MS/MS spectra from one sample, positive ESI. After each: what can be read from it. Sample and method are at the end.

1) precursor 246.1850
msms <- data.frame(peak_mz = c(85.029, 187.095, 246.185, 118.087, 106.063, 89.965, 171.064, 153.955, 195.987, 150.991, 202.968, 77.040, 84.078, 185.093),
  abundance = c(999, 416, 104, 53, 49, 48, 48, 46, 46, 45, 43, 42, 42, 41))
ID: Low-mass fragments fit 118.087 C5H12NO2+. No confident formula. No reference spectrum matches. Elutes at 6.8 min.

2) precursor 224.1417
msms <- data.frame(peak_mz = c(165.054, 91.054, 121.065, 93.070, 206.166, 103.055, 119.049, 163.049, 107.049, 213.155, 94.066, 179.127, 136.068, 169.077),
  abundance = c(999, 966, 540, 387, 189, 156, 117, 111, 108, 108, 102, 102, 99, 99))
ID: Low-mass fragments fit 94.066 C6H8N+. Formula candidates: C11H18N3O2+ 0.29. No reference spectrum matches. Elutes at 4.7 min.

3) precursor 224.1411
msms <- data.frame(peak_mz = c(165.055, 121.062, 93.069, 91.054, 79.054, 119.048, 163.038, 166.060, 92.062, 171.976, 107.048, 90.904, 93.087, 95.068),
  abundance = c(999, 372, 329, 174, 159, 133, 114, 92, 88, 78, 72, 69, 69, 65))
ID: Formula candidates: C11H18N3O2+ 0.28. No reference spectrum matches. Elutes at 5.6 min.

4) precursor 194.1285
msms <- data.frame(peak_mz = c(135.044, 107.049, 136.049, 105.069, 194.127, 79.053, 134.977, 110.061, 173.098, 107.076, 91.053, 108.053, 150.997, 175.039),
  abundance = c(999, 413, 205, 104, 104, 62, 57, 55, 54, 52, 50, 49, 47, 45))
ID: Ion formula probably C10H16N3O+. Elutes at 4.5 min.

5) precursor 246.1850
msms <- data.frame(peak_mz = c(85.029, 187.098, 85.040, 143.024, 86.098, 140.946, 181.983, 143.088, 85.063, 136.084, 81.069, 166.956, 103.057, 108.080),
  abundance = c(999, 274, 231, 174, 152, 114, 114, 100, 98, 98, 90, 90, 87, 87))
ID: Low-mass fragments fit 86.098 C5H12N+. Possible markers: 86.098 (leucine or isoleucine immonium). No confident formula. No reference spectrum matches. Elutes at 6.9 min.

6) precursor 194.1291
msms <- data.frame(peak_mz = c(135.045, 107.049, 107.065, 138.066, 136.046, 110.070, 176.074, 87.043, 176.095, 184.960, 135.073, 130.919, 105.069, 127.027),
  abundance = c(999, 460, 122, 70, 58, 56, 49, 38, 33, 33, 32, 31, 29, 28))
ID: Ion formula probably C10H16N3O+. The call may need more than this one scan. Much of the strong signal is not assigned to this ion. Elutes at 4.7 min.

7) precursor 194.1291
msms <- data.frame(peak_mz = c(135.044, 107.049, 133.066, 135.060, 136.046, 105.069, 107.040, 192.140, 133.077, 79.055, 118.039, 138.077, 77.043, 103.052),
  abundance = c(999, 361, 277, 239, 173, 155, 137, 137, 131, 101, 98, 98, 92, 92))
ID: Ion formula probably C10H16N3O+. The call may need more than this one scan. Much of the strong signal is not assigned to this ion. Elutes at 7.5 min.

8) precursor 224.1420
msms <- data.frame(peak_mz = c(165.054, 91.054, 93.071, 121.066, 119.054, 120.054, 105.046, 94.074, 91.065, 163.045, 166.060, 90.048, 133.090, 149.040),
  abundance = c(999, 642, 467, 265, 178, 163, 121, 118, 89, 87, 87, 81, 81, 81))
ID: Low-mass fragments fit 93.071 C7H9+. Formula candidates: C11H18N3O2+ 0.29. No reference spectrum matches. Elutes at 7.4 min.

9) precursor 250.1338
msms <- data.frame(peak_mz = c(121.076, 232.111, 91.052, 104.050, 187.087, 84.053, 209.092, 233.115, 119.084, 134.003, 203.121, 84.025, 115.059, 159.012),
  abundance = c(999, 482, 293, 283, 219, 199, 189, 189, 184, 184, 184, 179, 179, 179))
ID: Ion formula probably C16H16N3+. A better scan would help confirm this. Much of the strong signal is not assigned to this ion. Elutes at 5.6 min.

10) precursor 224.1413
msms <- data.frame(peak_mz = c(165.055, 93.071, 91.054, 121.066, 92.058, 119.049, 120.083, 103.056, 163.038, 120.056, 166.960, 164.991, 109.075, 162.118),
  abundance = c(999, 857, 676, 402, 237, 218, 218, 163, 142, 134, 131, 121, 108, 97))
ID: Low-mass fragments fit 93.071 C7H9+. Formula candidates: C11H18N3O2+ 0.29. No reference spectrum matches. Elutes at 6.1 min.

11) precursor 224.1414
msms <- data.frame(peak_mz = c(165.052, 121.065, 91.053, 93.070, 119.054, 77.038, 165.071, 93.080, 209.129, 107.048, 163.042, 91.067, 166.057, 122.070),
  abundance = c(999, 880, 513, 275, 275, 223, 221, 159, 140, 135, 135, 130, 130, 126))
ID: Formula candidates: C11H18N3O2+ 0.48. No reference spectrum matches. Elutes at 4.3 min.

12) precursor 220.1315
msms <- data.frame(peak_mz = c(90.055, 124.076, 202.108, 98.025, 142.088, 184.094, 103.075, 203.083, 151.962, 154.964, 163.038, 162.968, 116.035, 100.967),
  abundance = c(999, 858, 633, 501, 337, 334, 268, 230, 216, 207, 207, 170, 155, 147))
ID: Low-mass fragments fit 142.088 C7H12NO2+, 98.025 C4H4NO2+, 90.055 C3H8NO2+. No confident formula. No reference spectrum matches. Elutes at 5.6 min.

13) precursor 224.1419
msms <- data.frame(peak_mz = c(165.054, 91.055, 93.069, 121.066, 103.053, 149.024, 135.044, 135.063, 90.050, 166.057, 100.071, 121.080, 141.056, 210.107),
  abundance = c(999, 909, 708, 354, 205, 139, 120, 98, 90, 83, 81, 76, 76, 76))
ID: Formula candidates: C11H18N3O2+ 0.20. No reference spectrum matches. Elutes at 6.4 min.

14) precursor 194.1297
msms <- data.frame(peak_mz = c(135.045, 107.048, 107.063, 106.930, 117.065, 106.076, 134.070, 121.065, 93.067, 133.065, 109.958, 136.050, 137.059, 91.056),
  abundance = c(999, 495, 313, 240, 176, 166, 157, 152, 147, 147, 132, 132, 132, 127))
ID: Ion formula probably C10H16N3O+. The call may need more than this one scan. Much of the strong signal is not assigned to this ion. Elutes at 7.6 min.

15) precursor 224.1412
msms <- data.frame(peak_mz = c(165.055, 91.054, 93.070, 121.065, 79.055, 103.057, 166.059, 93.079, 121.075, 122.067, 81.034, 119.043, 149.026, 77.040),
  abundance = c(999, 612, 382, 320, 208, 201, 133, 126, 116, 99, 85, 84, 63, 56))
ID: Low-mass fragments fit 79.055 C6H7+. Formula candidates: C11H18N3O2+ 0.22. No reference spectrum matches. Elutes at 4.4 min.

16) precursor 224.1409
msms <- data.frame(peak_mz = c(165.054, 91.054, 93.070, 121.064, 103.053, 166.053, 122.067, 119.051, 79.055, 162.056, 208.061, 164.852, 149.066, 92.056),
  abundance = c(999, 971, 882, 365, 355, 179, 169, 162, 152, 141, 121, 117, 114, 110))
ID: Low-mass fragments fit 79.055 C6H7+. Formula candidates: C11H18N3O2+ 0.67. The first would be C11H17N3O2 as [M+H]+. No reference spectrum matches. Elutes at 5.1 min.

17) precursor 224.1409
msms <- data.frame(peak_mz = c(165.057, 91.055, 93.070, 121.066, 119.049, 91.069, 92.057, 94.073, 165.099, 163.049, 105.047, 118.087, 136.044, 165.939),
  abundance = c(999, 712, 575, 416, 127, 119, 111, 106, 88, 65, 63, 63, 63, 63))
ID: Low-mass fragments fit 118.087 C5H12NO2+. No confident formula. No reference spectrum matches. Elutes at 4.8 min.

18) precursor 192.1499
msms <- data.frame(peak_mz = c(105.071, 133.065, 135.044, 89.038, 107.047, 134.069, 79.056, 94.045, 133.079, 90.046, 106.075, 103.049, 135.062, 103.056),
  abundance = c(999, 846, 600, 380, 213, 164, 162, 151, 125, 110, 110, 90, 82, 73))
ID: Low-mass fragments fit 79.056 C6H7+. No confident formula. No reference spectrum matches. Elutes at 5.8 min.

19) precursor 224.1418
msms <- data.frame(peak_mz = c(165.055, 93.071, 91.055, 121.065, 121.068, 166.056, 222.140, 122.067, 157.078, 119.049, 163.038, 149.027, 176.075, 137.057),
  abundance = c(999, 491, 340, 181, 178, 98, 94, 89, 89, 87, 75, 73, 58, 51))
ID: Low-mass fragments fit 93.071 C7H9+. Formula candidates: C11H18N3O2+ 0.17. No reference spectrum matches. Elutes at 6.9 min.

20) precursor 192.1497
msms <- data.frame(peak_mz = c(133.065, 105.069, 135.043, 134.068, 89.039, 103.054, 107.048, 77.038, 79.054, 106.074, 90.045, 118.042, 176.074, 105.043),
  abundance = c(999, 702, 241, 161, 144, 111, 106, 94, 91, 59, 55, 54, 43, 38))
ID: Ion formula probably C11H18N3+. Much of the strong signal is not assigned to this ion. Elutes at 5.6 min.

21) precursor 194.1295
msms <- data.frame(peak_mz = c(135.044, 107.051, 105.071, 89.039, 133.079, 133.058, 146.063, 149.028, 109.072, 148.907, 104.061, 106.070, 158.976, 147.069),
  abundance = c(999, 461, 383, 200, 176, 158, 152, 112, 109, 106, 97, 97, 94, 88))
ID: Ion formula probably C10H16N3O+. The call may need more than this one scan. Much of the strong signal is not assigned to this ion. Elutes at 6.1 min.

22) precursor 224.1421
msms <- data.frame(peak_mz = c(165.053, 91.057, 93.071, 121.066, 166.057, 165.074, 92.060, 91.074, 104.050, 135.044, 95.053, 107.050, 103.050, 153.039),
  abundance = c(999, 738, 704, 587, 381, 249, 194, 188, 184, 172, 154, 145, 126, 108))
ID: Low-mass fragments fit 93.071 C7H9+, 91.074 C4H11O2+. No confident formula. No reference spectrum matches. Elutes at 7.4 min.

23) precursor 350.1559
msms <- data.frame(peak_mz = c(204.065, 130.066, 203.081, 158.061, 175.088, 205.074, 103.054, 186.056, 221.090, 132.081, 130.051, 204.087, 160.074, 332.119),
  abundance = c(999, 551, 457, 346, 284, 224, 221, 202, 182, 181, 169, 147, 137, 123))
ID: Formula candidates: C17H24N3O3S+ 0.34. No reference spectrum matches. Elutes at 6.0 min.

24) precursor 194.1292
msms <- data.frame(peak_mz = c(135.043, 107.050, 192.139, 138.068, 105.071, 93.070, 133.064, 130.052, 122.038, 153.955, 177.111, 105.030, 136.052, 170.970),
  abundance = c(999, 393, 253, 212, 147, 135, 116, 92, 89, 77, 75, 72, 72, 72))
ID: Composition C10H16N3O+; not identified further. A better scan would help confirm this. Elutes at 5.1 min.

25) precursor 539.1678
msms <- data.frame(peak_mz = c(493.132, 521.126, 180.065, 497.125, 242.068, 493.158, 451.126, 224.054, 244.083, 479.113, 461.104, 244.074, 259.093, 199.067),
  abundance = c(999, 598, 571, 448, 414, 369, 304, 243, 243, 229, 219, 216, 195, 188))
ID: Precursor loses CH2O2 to 493.158. Formula candidates: C22H27N4O12+ 0.32; C27H27N2O10+ 0.09. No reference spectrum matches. Elutes at 5.5 min.

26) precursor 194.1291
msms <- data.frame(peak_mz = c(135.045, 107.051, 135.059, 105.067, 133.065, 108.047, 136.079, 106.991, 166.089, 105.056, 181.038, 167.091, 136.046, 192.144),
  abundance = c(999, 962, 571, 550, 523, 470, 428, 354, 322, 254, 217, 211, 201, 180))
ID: Ion formula probably C10H16N3O+. The call may need more than this one scan. Much of the strong signal is not assigned to this ion. Elutes at 7.2 min.

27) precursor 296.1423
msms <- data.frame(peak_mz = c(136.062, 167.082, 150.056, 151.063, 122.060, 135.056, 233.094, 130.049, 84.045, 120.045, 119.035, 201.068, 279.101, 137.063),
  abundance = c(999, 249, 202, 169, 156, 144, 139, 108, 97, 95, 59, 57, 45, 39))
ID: Formula candidates: C17H18N3O2+ 0.74. The first would be C17H17N3O2 as [M+H]+. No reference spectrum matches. Elutes at 6.2 min.

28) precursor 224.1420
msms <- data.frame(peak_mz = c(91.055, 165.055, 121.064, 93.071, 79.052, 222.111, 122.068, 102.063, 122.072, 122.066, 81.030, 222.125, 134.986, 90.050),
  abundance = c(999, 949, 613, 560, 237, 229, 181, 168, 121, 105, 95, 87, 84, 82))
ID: Low-mass fragments fit 93.071 C7H9+. Formula candidates: C11H18N3O2+ 0.15. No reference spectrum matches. Elutes at 7.5 min.

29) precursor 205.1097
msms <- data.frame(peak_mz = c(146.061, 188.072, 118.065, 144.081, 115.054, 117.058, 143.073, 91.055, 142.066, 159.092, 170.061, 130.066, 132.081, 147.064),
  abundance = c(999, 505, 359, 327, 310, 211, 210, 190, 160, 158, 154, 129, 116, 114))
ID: Likely calcium adduct ion: CaC6H19N3O2+. A better scan would help confirm this. Estimated probability 0.67. Elutes at 6.2 min.
